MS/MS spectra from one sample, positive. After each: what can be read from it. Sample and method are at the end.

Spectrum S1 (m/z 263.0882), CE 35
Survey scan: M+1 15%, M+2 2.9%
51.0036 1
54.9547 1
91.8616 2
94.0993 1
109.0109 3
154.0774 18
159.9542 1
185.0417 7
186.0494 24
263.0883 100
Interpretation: Neutral losses: C6H6 to 185.0417. Assigned ions: 185.0417 C12H9S+, 109.0109 C6H5S+. Tentatively triphenylsulfonium, c1ccc([S+](c2ccccc2)c2ccccc2)cc1 or a related isomer (C18H15S, [M]+). Elutes at 93 s.
Chance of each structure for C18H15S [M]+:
  triphenylsulfonium, c1ccc([S+](c2ccccc2)c2ccccc2)cc1: 0.50
  something else: 0.50

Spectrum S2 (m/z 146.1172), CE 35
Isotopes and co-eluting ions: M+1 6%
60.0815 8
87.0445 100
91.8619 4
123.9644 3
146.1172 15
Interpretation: Neutral losses: C3H9N to 87.0445. Fragments: 87.0445 C4H7O2+, 60.0815 C3H10N+. Tentatively Acetylcholine, CC(=O)OCC[N+](C)(C)C or a related isomer (C7H16NO2, [M]+). Likely class: Organonitrogen compounds. Elutes at 93 s.
Chance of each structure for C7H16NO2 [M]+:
  Acetylcholine, CC(=O)OCC[N+](C)(C)C: 0.36
  Deoxycarnitine, C[N+](C)(C)CCCC(=O)O: 0.05
  something else: 0.59

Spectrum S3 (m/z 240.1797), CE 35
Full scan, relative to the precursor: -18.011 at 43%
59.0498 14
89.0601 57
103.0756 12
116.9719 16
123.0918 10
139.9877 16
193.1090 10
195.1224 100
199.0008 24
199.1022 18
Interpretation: Neutral losses: C2H7N to 195.1224. Ion C10H26NO5+, likely [M+NH4]+ of C10H22O5; structure open. This scan alone may not settle the call. Elutes at 95 s.
Chance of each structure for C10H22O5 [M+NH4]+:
  Tetraglyme, COCCOCCOCCOCCOC: 0.26
  3,6,9,12-Tetraoxatetradecan-1-ol, CCOCCOCCOCCOCCO: 0.04
  something else: 0.70

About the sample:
Mass spectrometer: Thermo Q Exactive Orbitrap
Sample: run type: pooled QC; chromatography: HILIC; Thermo Accucore Amide HILIC (150 x 2.1mm, 2.6um); material: Eye tissue
Title: Metabolomic analysis of Axon Regeneration in Xenopus laevis Retina
Repository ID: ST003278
